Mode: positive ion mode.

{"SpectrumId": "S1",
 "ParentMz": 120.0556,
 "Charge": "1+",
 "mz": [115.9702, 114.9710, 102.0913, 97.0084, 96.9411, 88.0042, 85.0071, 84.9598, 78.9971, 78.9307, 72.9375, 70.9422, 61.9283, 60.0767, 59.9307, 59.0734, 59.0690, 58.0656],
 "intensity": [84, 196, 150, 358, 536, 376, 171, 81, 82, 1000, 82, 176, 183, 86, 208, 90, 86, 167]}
Ion formula C6H6N3+; adduct and structure open. A better scan would help confirm this. RT 0.0 min.

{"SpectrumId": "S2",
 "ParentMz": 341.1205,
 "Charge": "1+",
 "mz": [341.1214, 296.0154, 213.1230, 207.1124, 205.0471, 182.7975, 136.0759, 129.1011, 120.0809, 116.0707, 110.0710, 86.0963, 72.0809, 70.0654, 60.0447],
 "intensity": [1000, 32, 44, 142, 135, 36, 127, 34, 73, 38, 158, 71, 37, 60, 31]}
By mass alone: 136.0759 C8H10NO+, 120.0809 C8H10N+, 116.0707 C5H10NO2+, 110.0710 C5H8N3+, 86.0963 C5H12N+, 72.0809 C4H10N+, 70.0654 C4H8N+, 60.0447 C2H6NO+. Commonly read as 136.0759 (tyrosine immonium), 120.0809 (phenylalanine immonium), 110.0710 (histidine immonium), though other structures fit. Tentative formulas, best first: C12H17N6O6+, score 0.33. RT 0.5 min.

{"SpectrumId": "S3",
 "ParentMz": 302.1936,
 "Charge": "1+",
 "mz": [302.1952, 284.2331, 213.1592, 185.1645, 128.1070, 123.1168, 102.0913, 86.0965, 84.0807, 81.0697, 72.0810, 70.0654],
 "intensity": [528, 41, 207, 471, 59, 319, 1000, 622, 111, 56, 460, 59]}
Tentative composition C15H28NO5+. (p = 0.74). RT 0.7 min.
Peaks: 70.0654 C4H8N+; 72.0810 C4H10N+; 81.0697 C6H9+; 84.0807 C5H10N+; 86.0965 C5H12N+; 102.0913 C5H12NO+; 123.1168 C9H15+; 128.1070 C7H14NO+; 302.1952 C15H28NO5+ precursor
Candidates for C15H27NO5 [M+H]+, with the chance of each: CC1(C)CC(OC(=O)CCC(=O)O)CC(C)(C)N1CCO 0.18; CCON1C(C)(C)CC(OC(=O)CCC(=O)O)CC1(C)C 0.05; something else 0.77

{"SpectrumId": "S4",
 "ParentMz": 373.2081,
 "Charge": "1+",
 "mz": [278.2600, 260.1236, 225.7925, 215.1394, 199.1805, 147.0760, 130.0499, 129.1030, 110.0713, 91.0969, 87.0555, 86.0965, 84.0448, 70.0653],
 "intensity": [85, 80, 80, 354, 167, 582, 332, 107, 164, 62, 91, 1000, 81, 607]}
Likely formula C16H28N4O6 ([M+H]+, ion C16H29N4O6+). Likely class: Polypeptides. A better scan would help confirm this. (p = 0.84). RT 0.7 min.
Peaks: 70.0653 C4H8N+; 84.0448 C4H6NO+; 86.0965 C5H12N+; 87.0555 C3H7N2O+; 110.0713 C5H8N3+; 129.1030 C6H13N2O+; 130.0499 C5H8NO3+; 147.0760 C5H11N2O3+; 199.1805 C11H23N2O+; 215.1394 C10H19N2O3+; 260.1236 C10H18N3O5+

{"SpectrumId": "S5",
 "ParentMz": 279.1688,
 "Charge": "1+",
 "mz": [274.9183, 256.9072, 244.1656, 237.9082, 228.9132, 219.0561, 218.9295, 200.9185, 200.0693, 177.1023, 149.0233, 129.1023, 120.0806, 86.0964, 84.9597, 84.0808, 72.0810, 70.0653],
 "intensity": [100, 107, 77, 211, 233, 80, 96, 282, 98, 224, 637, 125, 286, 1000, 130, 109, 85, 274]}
By mass alone: 129.1023 C6H13N2O+, 120.0806 C8H10N+, 86.0964 C5H12N+, 84.0808 C5H10N+, 72.0810 C4H10N+, 70.0653 C4H8N+. Commonly read as 120.0806 (phenylalanine immonium), 86.0964 (leucine or isoleucine immonium), 70.0653 (proline immonium), though other structures fit. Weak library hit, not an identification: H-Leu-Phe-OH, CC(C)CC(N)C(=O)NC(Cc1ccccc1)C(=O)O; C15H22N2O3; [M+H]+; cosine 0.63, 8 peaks. RT 0.8 min.

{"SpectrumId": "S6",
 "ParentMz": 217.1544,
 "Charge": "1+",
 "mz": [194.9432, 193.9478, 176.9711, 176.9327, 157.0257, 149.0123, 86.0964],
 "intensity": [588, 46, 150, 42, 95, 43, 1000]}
Likely formula C10H20N2O3 ([M+H]+, ion C10H21N2O3+). Likely class: Carboxylic acids and derivatives. A better scan would help confirm this. (p = 0.91). RT 1.0 min.
Peaks: 86.0964 C5H12N+

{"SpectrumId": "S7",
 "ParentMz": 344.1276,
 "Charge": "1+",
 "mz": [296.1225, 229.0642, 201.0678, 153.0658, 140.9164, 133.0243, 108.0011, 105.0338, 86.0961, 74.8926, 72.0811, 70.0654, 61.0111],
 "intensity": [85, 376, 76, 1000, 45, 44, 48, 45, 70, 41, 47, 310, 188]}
By mass alone: 153.0658 C7H9N2O2+, 86.0961 C5H12N+, 70.0654 C4H8N+. Commonly read as 70.0654 (proline immonium), though other structures fit. Tentative formulas, best first: C14H22N3O5S+, score 0.15. RT 1.2 min.

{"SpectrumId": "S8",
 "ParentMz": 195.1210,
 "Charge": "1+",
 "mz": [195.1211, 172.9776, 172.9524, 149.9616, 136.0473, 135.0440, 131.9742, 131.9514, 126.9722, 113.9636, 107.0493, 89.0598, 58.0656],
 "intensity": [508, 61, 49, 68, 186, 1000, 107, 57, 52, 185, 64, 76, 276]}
Tentatively (4-carboxyphenyl)methyl-trimethylazanium, C[N+](C)(C)Cc1ccc(C(=O)O)cc1 (C11H16NO2, [M]+). What was isolated is the M+1 isotope of that ion. (p = 0.52). RT 1.8 min.

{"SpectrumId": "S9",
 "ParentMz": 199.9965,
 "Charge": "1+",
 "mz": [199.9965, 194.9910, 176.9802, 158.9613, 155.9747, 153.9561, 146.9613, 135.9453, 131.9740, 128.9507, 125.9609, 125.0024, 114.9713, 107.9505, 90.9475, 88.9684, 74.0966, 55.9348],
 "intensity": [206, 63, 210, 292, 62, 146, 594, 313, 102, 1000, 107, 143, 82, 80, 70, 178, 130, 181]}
Likely inorganic or metal-containing ion. (p = 0.80). RT 1.9 min.

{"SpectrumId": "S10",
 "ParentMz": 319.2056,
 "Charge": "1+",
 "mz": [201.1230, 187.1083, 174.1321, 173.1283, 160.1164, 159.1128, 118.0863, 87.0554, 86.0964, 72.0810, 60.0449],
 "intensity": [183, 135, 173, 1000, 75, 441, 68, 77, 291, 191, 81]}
By mass alone: 173.1283 C8H17N2O2+, 159.1128 C7H15N2O2+, 118.0863 C5H12NO2+, 87.0554 C3H7N2O+, 86.0964 C5H12N+, 72.0810 C4H10N+, 60.0449 C2H6NO+. Commonly read as 86.0964 (leucine or isoleucine immonium), though other structures fit. RT 2.1 min.

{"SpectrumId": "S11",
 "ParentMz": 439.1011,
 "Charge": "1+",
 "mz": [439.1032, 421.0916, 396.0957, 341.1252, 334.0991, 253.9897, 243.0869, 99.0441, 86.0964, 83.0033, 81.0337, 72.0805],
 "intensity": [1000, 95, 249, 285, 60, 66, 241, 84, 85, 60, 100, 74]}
Likely formula C17H19N4O8P ([M+H]+, ion C17H20N4O8P+). Likely class: Pteridines and derivatives. (p = 0.87). RT 2.2 min.
Peaks: 72.0805 C4H10N+; 81.0337 C5H5O+; 86.0964 C5H12N+; 99.0441 C5H7O2+; 341.1252 C17H17N4O4+ (H3PO4 lost); 396.0957 C16H19N3O7P+ (HNCO lost); 421.0916 C17H18N4O7P+ (H2O lost); 439.1032 C17H20N4O8P+ precursor
Candidates, with the chance of each: Cc1cc2nc3c(O)nc(=O)nc-3n(CC(O)C(O)C3COP(=O)(O)O3)c2cc1C as [M+H]+ 0.16; flavin mononucleotide, Cc1cc2nc3c(O)nc(=O)nc-3n(CC(O)C(O)C(O)COP(=O)(O)O)c2cc1C as [M+H-H2O]+ 0.04; something else 0.80

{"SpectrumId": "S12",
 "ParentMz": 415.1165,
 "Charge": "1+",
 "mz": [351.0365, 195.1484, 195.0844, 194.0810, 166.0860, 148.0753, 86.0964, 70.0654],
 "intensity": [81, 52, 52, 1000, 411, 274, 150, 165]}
Tentative formulas, best first: C17H23N2O8S+, score 0.75. The first would be C17H22N2O8S as [M+H]+. Assuming C17H23N2O8S+: main product ions: 195.1484 C11H19N2O+, 194.0810 C10H12NO3+, 166.0860 C9H12NO2+, 148.0753 C9H10NO+, 86.0964 C5H12N+, 70.0654 C4H8N+. RT 2.3 min.

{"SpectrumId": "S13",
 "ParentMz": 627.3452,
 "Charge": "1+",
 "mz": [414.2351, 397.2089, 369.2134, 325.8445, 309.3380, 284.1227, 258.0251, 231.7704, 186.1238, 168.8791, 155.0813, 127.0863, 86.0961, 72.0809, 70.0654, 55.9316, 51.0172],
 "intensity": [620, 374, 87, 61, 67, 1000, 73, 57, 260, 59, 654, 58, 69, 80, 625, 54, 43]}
By mass alone: 155.0813 C7H11N2O2+, 86.0961 C5H12N+, 72.0809 C4H10N+, 70.0654 C4H8N+. Commonly read as 70.0654 (proline immonium), though other structures fit. RT 2.4 min.

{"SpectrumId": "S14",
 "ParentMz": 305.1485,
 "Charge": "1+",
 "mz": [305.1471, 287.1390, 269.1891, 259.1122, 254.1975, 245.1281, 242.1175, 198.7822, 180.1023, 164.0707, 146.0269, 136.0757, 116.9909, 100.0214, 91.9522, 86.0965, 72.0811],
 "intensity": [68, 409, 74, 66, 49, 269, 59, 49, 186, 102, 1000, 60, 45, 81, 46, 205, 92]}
Ion formula C16H21N2O4+; adduct and structure open. A better scan would help confirm this. (p = 0.93). RT 2.9 min.
Peaks: 72.0811 C4H10N+; 86.0965 C5H12N+; 136.0757 C8H10NO+; 164.0707 C9H10NO2+; 180.1023 C10H14NO2+; 242.1175 C15H16NO2+ (CH5NO2 lost); 245.1281 C14H17N2O2+ (C2H4O2 lost); 287.1390 C16H19N2O3+ (H2O lost); 305.1471 C16H21N2O4+ precursor

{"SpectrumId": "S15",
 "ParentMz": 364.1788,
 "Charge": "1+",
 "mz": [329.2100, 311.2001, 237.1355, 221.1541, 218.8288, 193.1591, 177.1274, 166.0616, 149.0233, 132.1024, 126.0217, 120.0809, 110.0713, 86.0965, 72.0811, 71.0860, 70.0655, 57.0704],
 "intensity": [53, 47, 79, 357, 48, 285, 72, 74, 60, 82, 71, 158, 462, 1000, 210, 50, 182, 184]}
Likely formula C16H29NO6S ([M+H]+, ion C16H30NO6S+). A better scan would help confirm this. (p = 0.84). RT 3.1 min.
Peaks: 57.0704 C4H9+; 70.0655 C4H8N+; 71.0860 C5H11+; 72.0811 C4H10N+; 86.0965 C5H12N+; 120.0809 C8H10N+; 126.0217 C2H8NO3S+; 132.1024 C6H14NO2+; 149.0233 C8H5O3+; 177.1274 C12H17O+; 193.1591 C13H21O+; 221.1541 C14H21O2+
Candidates for C16H29NO6S [M+H]+, with the chance of each: CCCCCC(=O)CCC(=O)CCCCC(=O)NCCS(=O)(=O)O (in silico) 0.12; CCCCCC(=O)CCCC(=O)CCCC(=O)NCCS(=O)(=O)O (in silico) 0.03; something else 0.85

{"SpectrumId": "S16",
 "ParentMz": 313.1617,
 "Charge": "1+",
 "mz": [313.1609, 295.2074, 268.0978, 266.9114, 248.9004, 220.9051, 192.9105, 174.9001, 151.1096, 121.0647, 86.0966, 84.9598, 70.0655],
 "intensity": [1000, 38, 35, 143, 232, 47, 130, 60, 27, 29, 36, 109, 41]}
Precursor loses C6H10O5 to 151.1096. By mass alone: 121.0647 C8H9O+, 86.0966 C5H12N+, 70.0655 C4H8N+. Commonly read as 86.0966 (leucine or isoleucine immonium), 70.0655 (proline immonium), though other structures fit. RT 3.2 min.

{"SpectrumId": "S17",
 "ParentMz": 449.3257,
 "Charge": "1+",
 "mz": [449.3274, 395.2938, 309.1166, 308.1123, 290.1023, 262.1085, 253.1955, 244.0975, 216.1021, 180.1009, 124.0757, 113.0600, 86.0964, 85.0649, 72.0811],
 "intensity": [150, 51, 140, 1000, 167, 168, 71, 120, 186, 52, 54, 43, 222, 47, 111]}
By mass alone: 124.0757 C7H10NO+, 86.0964 C5H12N+, 72.0811 C4H10N+. Commonly read as 86.0964 (leucine or isoleucine immonium), though other structures fit. RT 3.3 min.

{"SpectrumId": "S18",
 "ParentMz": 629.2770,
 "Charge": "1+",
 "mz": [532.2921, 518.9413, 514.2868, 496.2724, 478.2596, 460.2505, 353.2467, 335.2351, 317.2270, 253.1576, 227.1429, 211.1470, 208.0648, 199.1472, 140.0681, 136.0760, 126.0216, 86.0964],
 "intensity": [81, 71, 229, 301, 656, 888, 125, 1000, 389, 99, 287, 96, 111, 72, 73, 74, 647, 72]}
Tentative composition C26H49N2O11S2+. (p = 0.62). RT 3.3 min.
Peaks: 86.0964 C5H12N+; 126.0216 C2H8NO3S+; 136.0760 C8H10NO+; 199.1472 C15H19+; 227.1429 C16H19O+; 335.2351 C16H35N2O3S+; 460.2505 C23H40O7S+•; 514.2868 C23H48NO7S2+; 532.2921 C26H46NO8S+ (H3NO3S lost)

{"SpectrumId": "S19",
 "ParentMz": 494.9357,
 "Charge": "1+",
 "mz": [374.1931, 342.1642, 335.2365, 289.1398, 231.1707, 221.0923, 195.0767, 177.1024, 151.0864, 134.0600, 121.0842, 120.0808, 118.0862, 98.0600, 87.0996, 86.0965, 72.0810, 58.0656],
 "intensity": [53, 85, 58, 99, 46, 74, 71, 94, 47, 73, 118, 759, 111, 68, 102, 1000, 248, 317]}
By mass alone: 120.0808 C8H10N+, 118.0862 C5H12NO2+, 98.0600 C5H8NO+, 86.0965 C5H12N+, 72.0810 C4H10N+, 58.0656 C3H8N+. Commonly read as 120.0808 (phenylalanine immonium), 86.0965 (leucine or isoleucine immonium), though other structures fit. RT 3.4 min.

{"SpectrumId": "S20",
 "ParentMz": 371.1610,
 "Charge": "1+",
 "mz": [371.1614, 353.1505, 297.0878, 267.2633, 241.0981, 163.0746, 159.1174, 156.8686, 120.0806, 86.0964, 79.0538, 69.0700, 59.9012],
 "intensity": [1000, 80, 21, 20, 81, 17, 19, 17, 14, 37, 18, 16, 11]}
Precursor loses H2O to 353.1505. By mass alone: 159.1174 C12H15+, 120.0806 C8H10N+, 86.0964 C5H12N+, 79.0538 C6H7+, 69.0700 C5H9+. Commonly read as 120.0806 (phenylalanine immonium), 86.0964 (leucine or isoleucine immonium), though other structures fit. Tentative formulas, best first: C20H23N2O5+, score 0.36. RT 3.4 min.

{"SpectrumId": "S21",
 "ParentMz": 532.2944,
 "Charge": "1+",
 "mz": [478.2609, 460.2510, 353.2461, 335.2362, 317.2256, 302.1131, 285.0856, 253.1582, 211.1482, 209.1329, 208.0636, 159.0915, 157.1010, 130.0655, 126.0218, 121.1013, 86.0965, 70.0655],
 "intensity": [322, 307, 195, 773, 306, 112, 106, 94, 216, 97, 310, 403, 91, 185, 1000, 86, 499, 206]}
Likely formula C26H45NO8S ([M+H]+, ion C26H46NO8S+). Likely class: Steroids and steroid derivatives. (p = 0.90). RT 3.4 min.
Peaks: 70.0655 C4H8N+; 86.0965 C5H12N+; 121.1013 C9H13+; 126.0218 C2H8NO3S+; 130.0655 C9H8N+; 157.1010 C12H13+; 208.0636 C7H14NO4S+; 209.1329 C16H17+; 211.1482 C16H19+; 253.1582 C18H21O+; 317.2256 C24H29+; 335.2362 C24H31O+; 353.2461 C24H33O2+; 460.2510 C26H38NO4S+ (H8O4 lost); 478.2609 C26H40NO5S+ (3 H2O lost)
Candidates for C26H45NO8S [M+H]+, with the chance of each: CC(CCC(=O)NCCS(=O)(=O)O)C1CCC2(O)C3C(O)CC4CC(O)CC(O)C4(C)C3CCC12C 0.04; CC(CCC(=O)NCCS(=O)(=O)O)C1CCC2C3C(O)C(O)C4CC(O)CCC4(C)C3CC(O)C12C (in silico) 0.03; CC(CCC(=O)NCCS(=O)(=O)O)C1C(O)CC2C3C(O)C(O)C4CC(O)CCC4(C)C3CCC21C (in silico) 0.03; something else 0.90

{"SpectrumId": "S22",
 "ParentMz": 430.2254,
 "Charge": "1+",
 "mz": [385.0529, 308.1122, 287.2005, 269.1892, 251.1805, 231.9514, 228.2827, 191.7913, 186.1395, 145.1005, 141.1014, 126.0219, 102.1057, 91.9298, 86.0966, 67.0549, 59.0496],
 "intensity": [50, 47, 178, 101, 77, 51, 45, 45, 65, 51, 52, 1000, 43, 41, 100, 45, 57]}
Tentative composition C21H36NO6S+. (p = 0.59). RT 3.6 min.
Peaks: 59.0496 C3H7O+; 67.0549 C5H7+; 86.0966 C5H12N+; 126.0219 C2H8NO3S+; 145.1005 C11H13+; 251.1805 C19H23+; 269.1892 C19H25O+; 287.2005 C19H27O2+

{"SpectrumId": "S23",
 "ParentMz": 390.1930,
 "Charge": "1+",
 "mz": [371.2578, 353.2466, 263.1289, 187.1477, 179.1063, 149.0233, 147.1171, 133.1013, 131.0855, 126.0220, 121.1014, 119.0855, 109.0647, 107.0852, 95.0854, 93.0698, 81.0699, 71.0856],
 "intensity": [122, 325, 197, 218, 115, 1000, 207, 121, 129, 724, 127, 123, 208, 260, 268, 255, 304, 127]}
By mass alone: 147.1171 C11H15+, 133.1013 C10H13+, 131.0855 C10H11+, 121.1014 C9H13+, 119.0855 C9H11+, 109.0647 C7H9O+, 107.0852 C8H11+, 95.0854 C7H11+, 93.0698 C7H9+, 81.0699 C6H9+, 71.0856 C5H11+. RT 3.8 min.

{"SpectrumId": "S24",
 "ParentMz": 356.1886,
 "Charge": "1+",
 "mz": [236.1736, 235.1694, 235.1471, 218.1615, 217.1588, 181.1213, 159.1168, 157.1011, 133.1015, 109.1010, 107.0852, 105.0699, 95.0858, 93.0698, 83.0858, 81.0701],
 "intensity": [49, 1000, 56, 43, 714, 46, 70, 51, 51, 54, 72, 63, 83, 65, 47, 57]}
Tentative composition C18H30NO4S+. (p = 0.82). RT 4.0 min.
Peaks: 81.0701 C6H9+; 83.0858 C6H11+; 93.0698 C7H9+; 95.0858 C7H11+; 105.0699 C8H9+; 107.0852 C8H11+; 109.1010 C8H13+; 133.1015 C10H13+; 157.1011 C12H13+; 159.1168 C12H15+; 181.1213 C11H17O2+; 217.1588 C15H21O+; 235.1694 C15H23O2+

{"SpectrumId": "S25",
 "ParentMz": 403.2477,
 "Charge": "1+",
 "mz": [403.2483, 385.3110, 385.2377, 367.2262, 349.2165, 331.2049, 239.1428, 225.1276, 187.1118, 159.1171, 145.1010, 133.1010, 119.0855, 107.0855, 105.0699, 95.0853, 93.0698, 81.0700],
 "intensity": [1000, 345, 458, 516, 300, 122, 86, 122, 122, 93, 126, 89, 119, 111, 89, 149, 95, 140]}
Likely formula C24H34O5 ([M+H]+, ion C24H35O5+). Likely class: Steroids and steroid derivatives. (p = 0.82). RT 4.3 min.
Peaks: 81.0700 C6H9+; 93.0698 C7H9+; 95.0853 C7H11+; 105.0699 C8H9+; 107.0855 C8H11+; 119.0855 C9H11+; 133.1010 C10H13+; 145.1010 C11H13+; 159.1171 C12H15+; 187.1118 C13H15O+; 225.1276 C16H17O+; 239.1428 C17H19O+; 331.2049 C24H27O+ (H8O4 lost); 349.2165 C24H29O2+ (3 H2O lost); 367.2262 C24H31O3+ (2 H2O lost); 385.2377 C24H33O4+ (H2O lost); 403.2483 C24H35O5+ precursor

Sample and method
Sample origin: Mus musculus
Mass spectrometer: Q Exactive
Preparation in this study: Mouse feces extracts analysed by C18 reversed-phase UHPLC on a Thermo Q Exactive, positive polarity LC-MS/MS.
Medium: high-fat diet
Material: feces
Title: SEED - Fpr1
Keywords: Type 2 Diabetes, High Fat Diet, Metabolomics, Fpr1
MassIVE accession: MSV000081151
